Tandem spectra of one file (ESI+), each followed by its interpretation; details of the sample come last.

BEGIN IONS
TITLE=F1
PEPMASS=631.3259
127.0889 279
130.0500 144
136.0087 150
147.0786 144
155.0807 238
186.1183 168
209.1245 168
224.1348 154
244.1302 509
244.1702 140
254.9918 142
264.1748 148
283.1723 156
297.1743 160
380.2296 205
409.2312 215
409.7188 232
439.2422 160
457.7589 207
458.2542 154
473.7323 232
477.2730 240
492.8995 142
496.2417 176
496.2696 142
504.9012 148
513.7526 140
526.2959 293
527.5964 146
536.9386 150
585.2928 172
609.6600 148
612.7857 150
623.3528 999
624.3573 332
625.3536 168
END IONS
Small ions: 130.0500 C5H8NO3+. It comes off at 2.8 min.

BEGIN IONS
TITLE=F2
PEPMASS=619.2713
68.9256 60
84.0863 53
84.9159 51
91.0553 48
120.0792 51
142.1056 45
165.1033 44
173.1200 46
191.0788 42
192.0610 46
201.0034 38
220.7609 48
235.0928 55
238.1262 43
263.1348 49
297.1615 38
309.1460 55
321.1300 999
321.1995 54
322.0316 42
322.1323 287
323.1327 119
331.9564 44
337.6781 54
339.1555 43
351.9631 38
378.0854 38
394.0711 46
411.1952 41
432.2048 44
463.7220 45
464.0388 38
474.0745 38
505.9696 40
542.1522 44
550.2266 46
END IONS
Best ion formula, uncertain: C30H44NaO12+. It comes off at 3.8 min.
Peak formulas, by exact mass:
- 91.0553 = C7H7+
- 235.0928 = C11H16NaO4+
- 309.1460 = C18H22NaO3+
- 321.1300 = C15H22NaO6+
- 339.1555 = C19H24NaO4+

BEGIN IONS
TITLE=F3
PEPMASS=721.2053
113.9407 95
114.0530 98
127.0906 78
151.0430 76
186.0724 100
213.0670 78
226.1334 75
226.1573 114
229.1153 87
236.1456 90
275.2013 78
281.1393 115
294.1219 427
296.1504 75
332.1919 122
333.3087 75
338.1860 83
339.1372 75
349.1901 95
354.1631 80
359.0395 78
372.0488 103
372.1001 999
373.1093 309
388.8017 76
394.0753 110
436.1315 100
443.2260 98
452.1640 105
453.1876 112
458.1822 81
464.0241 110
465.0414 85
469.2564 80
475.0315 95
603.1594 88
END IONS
Best ion formula, uncertain: C32H38N6NaO8S2+. A better scan would help confirm this. It comes off at 3.8 min.
Peak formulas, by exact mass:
- 114.0530 = C3H9NNaO2+
- 151.0430 = C5H11O3S+

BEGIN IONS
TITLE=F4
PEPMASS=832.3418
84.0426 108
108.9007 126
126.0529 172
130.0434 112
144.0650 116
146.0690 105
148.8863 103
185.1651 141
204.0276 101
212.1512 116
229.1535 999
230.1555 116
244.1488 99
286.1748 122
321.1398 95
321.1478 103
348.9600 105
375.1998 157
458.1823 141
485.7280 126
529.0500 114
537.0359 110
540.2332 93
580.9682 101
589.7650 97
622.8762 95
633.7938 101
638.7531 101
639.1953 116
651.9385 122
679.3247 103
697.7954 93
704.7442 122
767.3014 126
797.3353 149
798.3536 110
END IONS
Neutral losses: H2S to 798.3536. Small ions: 144.0650 C6H10NO3+. It comes off at 3.9 min.

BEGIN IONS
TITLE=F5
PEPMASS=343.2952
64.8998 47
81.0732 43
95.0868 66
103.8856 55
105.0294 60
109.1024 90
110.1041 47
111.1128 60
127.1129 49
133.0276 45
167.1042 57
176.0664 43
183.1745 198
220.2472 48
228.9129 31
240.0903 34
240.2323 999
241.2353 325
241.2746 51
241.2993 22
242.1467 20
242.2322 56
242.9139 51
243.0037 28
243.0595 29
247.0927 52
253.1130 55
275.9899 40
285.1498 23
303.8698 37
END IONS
Composition C19H39N2O3+; not identified further. Likely class: Carboxylic acids and derivatives. A better scan would help confirm this. It comes off at 5.5 min.
Peak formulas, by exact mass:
- 105.0294 = C2H5N2O3+
- 183.1745 = C12H23O+ (C7H16N2O2 lost)
- 240.2323 = C15H30NO+ (C4H9NO2 lost)

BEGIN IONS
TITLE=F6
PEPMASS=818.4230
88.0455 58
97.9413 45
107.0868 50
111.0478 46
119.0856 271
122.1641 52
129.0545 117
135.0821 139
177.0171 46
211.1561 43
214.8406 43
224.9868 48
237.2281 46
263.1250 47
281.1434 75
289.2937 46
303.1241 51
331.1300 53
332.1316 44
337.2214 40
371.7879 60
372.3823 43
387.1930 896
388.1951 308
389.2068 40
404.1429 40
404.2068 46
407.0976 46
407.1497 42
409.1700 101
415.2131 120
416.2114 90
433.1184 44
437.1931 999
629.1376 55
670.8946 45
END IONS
Best ion formula, uncertain: C46H56N7O7+. It comes off at 6.0 min.
Peak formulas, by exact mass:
- 119.0856 = C9H11+
- 129.0545 = C6H9O3+
- 211.1561 = C10H19N4O+
- 332.1316 = C10H18N7O6+
- 407.0976 = C20H15N4O6+

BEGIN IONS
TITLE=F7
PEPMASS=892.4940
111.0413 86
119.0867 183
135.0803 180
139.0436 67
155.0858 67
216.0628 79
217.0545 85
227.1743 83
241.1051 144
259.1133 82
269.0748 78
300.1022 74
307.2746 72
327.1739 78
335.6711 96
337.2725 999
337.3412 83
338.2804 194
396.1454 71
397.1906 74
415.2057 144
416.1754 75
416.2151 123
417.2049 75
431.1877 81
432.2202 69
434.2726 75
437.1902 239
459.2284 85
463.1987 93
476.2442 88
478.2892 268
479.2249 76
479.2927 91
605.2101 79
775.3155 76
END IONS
Small ions: 155.0858 C12H11+. It comes off at 6.4 min.

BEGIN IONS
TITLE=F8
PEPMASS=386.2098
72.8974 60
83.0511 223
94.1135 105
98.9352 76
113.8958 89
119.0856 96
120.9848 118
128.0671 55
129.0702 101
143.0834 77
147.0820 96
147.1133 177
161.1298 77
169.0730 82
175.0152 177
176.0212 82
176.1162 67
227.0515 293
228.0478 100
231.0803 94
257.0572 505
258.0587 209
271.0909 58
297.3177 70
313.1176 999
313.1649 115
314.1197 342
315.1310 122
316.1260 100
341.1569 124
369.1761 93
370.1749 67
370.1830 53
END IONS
Small ions: 129.0702 C10H9+, 119.0856 C9H11+. It comes off at 6.6 min.

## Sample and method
Organism or sample type: Homo sapiens
Mass spectrometer: maXis
Material: mouth rinse
Method: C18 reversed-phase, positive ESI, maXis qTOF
Data set: Cross Sectional CF Sputum Samples
